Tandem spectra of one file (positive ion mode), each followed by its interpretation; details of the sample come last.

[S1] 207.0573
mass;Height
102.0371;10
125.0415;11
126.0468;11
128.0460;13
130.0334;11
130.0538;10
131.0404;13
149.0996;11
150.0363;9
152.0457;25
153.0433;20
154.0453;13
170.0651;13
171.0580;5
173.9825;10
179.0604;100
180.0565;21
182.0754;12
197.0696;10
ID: Composition C13H7N2O+; not identified further. Some main peaks are unassigned, so the spectrum may be mixed. Retention 22.8 min.

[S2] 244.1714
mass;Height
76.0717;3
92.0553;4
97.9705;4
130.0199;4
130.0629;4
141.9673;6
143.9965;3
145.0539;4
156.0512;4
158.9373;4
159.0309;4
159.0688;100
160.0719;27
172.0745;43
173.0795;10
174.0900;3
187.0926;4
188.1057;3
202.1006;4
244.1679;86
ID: Ion C16H22NO+, likely [M+H]+ of C16H21NO; structure open. A better scan would help confirm this. (p = 0.82). Retention 26.3 min.
Peak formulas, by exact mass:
- 244.1679 C16H22NO+ precursor
- 172.0745 C11H10NO+ (loss of C5H12)
Chance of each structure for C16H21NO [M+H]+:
- 0.13 HHQ, CCCCCCCc1cc(=O)c2ccccc2[nH]1
- 0.05 2-(5-methylhexyl)-1H-quinolin-4-one, CC(C)CCCCc1cc(=O)c2ccccc2[nH]1
- 0.82 something else

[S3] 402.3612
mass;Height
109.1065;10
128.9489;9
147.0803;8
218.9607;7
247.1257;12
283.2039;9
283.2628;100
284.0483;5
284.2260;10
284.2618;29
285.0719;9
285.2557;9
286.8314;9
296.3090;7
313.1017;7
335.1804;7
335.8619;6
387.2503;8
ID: Ranked ion formulas (unconfirmed): C23H48NO4+ 0.11. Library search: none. Retention 27.1 min.

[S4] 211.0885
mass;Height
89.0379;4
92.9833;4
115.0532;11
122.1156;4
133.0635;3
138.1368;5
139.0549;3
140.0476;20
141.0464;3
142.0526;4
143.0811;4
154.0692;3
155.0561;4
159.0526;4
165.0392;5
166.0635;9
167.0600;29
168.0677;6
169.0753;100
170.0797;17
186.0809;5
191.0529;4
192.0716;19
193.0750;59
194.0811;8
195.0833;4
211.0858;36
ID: [M+H]+ of C13H10N2O; best candidate, uncertain: 1-acetyl beta carboline, CC(=O)c1nccc2c1[nH]c1ccccc12. A better scan would help confirm this. (p = 0.53). Retention 27.8 min.
Peak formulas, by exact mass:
- 211.0858 C13H11N2O+ precursor
- 193.0750 C13H9N2+ (loss of H2O)
- 169.0753 C11H9N2+ (loss of C2H2O)
- 167.0600 C11H7N2+ (loss of C2H4O)
- 115.0532 C9H7+ (loss of C4H4N2O)
- 89.0379 C7H5+ (loss of C6H6N2O)
Chance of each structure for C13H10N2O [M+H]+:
- 0.53 1-acetyl beta carboline, CC(=O)c1nccc2c1[nH]c1ccccc12
- 0.04 1-(9H-pyrido[3,4-b]indol-3-yl)ethanone, CC(=O)c1cc2c(cn1)[nH]c1ccccc12
- 0.43 something else

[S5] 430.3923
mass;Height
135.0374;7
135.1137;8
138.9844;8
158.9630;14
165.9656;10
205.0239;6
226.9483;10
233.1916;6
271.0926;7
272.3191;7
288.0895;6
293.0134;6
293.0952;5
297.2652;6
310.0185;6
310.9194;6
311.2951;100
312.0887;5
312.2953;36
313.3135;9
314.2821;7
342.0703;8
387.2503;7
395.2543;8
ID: Ion formula probably C25H52NO4+. (p = 0.66). Retention 29.0 min.
Peak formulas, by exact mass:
- 311.2951 C20H39O2+ (loss of C5H13NO2)
- 233.1916 C16H25O+ (loss of C9H27NO3)

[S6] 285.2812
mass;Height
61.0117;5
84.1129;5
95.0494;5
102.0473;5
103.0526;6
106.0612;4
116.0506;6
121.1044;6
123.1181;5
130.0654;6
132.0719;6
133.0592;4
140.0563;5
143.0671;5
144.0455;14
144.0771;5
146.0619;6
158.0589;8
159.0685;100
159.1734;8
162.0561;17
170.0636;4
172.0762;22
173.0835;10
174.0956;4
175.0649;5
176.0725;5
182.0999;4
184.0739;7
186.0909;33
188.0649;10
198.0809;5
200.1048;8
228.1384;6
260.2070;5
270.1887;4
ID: No confident formula. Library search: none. Retention 29.7 min.

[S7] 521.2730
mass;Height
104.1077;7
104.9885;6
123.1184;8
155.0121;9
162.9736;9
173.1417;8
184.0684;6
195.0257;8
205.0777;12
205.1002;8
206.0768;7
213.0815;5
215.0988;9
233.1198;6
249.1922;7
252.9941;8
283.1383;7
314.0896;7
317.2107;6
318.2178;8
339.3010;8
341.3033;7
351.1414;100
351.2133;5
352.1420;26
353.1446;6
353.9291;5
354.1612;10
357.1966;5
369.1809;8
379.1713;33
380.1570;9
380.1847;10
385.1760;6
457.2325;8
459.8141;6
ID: No confident formula. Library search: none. Retention 33.2 min.

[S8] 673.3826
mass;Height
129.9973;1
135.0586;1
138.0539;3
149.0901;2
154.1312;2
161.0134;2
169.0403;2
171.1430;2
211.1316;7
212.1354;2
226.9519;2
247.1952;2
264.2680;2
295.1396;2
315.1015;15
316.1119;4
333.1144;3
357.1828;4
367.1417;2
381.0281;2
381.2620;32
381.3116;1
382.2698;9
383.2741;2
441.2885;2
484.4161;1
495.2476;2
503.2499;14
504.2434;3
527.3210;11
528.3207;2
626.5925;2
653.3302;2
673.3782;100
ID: Tentatively Rha-Rha-C10-C10, CCCCCCCC(CC(=O)O)OC(=O)CC(CCCCCCC)OC1OC(C)C(O)C(O)C1OC1OC(C)C(O)C(O)C1O or a related isomer (C32H58O13, [M+Na]+). Class: Fatty Acyls. (p = 0.51). Retention 33.5 min.
Peak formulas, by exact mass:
- 673.3782 C32H58NaO13+ precursor
- 495.2476 C22H39O12+ (loss of C10H19NaO)
- 441.2885 C24H41O7+
- 381.3116 C25H42NaO+
- 367.1417 C18H23O8+
- 295.1396 C12H23O8+
Chance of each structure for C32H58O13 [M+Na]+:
- 0.38 Rha-Rha-C10-C10, CCCCCCCC(CC(=O)O)OC(=O)CC(CCCCCCC)OC1OC(C)C(O)C(O)C1OC1OC(C)C(O)C(O)C1O
- 0.06 CCCCCCCC(CC(=O)O)OC(=O)CC(CCCCCCC)OC1OC(C)C(O)C(OC2OC(C)C(O)C(O)C2O)C1O
- 0.05 CCCCCCCC(CC(=O)O)OC(=O)CC(CCCCCCC)OC1(OC2OC(C)C(O)C(O)C2O)COC(C)C(O)C1O
- 0.04 CCCCCC(C)C(CC(=O)O)OC(=O)CC(OC1OC(C)C(O)C(O)C1OC1OC(C)C(O)C(O)C1O)C(C)CCCCC
- 0.47 something else

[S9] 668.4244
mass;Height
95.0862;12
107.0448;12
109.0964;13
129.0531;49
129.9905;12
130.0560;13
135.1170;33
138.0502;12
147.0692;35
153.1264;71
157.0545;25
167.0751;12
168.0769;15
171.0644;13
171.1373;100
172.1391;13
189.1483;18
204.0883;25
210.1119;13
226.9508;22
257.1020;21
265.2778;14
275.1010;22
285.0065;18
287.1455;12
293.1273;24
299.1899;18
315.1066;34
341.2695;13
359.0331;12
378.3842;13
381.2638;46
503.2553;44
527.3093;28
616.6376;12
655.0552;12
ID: Ion formula probably C32H62NO13+. (p = 0.59). Retention 33.5 min.
Peak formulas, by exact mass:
- 527.3093 C24H47O12+ (loss of C8H15NO)
- 341.2695 C20H37O4+
- 315.1066 C14H19O8+
- 287.1455 C21H19O+
- 257.1020 C12H17O6+
- 210.1119 C11H16NO3+
- 204.0883 C8H14NO5+
- 189.1483 C10H21O3+
- 171.1373 C10H19O2+
- 171.0644 C8H11O4+
- 153.1264 C10H17O+
- 135.1170 C10H15+
- 129.0531 C6H9O3+
- 95.0862 C7H11+

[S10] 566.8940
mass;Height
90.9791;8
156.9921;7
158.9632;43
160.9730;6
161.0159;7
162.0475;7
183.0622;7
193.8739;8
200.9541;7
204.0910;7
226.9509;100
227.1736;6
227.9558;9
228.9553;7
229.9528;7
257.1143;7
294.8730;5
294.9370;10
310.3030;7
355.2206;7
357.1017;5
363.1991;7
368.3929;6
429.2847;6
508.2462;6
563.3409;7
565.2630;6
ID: Reads as salt cluster ion (C8O8F12Na5+). A better scan would help confirm this. (p = 0.84). Retention 35.9 min.

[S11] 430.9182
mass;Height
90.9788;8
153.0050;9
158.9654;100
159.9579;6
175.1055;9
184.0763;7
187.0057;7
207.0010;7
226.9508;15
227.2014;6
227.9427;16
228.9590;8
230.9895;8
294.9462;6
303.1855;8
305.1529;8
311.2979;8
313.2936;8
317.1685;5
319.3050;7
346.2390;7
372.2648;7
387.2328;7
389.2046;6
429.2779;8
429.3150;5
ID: Likely inorganic or metal-containing ion. A better scan would help confirm this. (p = 0.76). Retention 37.6 min.

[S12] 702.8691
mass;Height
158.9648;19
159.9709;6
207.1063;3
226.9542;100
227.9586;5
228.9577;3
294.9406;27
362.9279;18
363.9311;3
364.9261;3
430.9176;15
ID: Reads as salt cluster ion (C7H14O21P2Na9+). A better scan would help confirm this. (p = 0.70). Retention 39.5 min.

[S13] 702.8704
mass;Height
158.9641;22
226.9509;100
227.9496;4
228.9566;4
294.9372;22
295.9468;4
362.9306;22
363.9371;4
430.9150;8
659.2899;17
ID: Reads as salt cluster ion (C10O10F15Na6+). (p = 0.64). Retention 40.0 min.

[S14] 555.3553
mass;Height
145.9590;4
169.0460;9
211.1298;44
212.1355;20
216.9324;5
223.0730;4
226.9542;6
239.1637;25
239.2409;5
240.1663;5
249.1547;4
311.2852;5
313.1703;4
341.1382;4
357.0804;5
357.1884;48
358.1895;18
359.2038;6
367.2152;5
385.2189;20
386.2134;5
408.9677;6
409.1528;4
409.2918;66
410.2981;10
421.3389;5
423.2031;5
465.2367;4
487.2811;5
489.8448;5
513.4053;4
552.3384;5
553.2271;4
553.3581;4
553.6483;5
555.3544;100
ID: Tentatively CCCCCCCCCC(CC(=O)O)OC(=O)CC(CCCCCCC)OC1OC(C)C(O)C(O)C1O or a related isomer (C28H52O9, [M+Na]+). Class: Fatty Acyls. (p = 0.51). Retention 40.5 min.
Peak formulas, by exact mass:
- 555.3544 C28H52NaO9+ precursor
- 409.2918 C22H42NaO5+ (loss of C6H10O4)
- 211.1298 C10H20NaO3+
- 169.0460 C6H10NaO4+
Chance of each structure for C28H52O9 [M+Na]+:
- 0.40 CCCCCCCCCC(CC(=O)O)OC(=O)CC(CCCCCCC)OC1OC(C)C(O)C(O)C1O
- 0.15 CCCCCCCCCC(CC(=O)OC(CCCCCCC)CC(=O)O)OC1OC(C)C(O)C(O)C1O
- 0.45 something else

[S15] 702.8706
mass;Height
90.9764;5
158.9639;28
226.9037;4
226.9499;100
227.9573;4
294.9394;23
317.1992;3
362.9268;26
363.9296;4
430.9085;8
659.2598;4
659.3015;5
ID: Reads as salt cluster ion (C10O10F15Na6+). (p = 0.64). Retention 40.6 min.

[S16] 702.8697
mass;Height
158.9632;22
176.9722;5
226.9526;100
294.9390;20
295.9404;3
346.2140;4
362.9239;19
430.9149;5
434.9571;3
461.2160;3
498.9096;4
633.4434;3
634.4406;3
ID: Reads as salt cluster ion (C10O10F15Na6+). (p = 0.64). Retention 41.5 min.

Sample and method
Organism: Pseudomonas aeruginosa
Mass spectrometer: maXis
Preparation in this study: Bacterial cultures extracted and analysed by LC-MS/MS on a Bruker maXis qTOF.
Genotype: phzF2 transposon insertion mutant
Strain: PAO1 phzF2 transposon mutant
Data set: Paeruginosa PAO1 - PhzF2 metabolomics
